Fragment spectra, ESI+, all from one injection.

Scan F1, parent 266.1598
[97.0280] 31 = C5H5O2+ (C6H19NO4 lost)
[104.1069] 489 = C5H14NO+ (C6H10O5 lost)
[105.1099] 26
[127.0389] 25 = C6H7O3+ (C5H17NO3 lost)
[266.1604] 999 = C11H24NO6+ (precursor)
Interpretation: [M]+ of C11H24NO6; a weak lead is C[N+](C)(C)CCOC1OC(CO)C(O)C(O)C1O or something close to it. Retention 0.2 min.
Candidates for C11H24NO6 [M]+, with the chance of each: C[N+](C)(C)CCOC1OC(CO)C(O)C(O)C1O 61%; something else 39%

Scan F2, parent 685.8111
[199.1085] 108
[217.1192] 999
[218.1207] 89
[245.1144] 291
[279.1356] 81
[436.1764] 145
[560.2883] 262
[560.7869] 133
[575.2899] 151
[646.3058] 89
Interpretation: No confident match or formula. Retention 2.7 min.

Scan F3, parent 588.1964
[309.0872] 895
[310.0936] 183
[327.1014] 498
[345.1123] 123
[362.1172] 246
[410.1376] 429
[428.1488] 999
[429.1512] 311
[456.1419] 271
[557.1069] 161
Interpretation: Ranked ion formulas (unconfirmed): C32H30NO10+ (score 0.15, explains 92%). Retention 3.5 min.

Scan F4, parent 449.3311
[133.1025] 76 = C10H13+
[145.1019] 91 = C11H13+
[159.1192] 104
[161.1337] 103 = C12H17+
[199.1510] 145 = C15H19+
[213.1661] 140 = C16H21+
[227.1812] 102 = C17H23+
[265.1815] 70 = C16H25O3+ (C11H20O2 lost)
[413.3078] 999 = C27H41O3+ (2 H2O lost)
[414.3118] 333
Interpretation: Likely CC(CCCC(CO)C(=O)O)C1CCC2C3C(O)CC4CC(O)CCC4(C)C3CC(O)C12C or a close isomer (C27H46O6, [M+H-H2O]+). Class: Steroids and steroid derivatives. Retention 5.5 min.

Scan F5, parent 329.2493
[81.0699] 76 = C6H9+
[93.0694] 60 = C7H9+
[95.0856] 84 = C7H11+
[105.0353] 316 = C7H5O+
[105.0705] 61 = C8H9+
[109.1012] 69 = C8H13+
[131.0864] 144 = C10H11+ (C12H22O2 lost)
[149.0607] 999 = C9H9O2+ (C13H24 lost)
[150.0647] 79
[173.1352] 52
Interpretation: A weak lead: FA 22:6, C22H32O2, [M+H]+. Retention 7.9 min.

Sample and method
Source: Homo sapiens
Acquired on: maXis
Preparation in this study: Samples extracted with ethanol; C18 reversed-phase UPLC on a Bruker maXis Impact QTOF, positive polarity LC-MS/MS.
Method: C18 RP-UPLC maXis Impact positive mode
Material: feces
Clinical group: healthy late preterm infant
Accession: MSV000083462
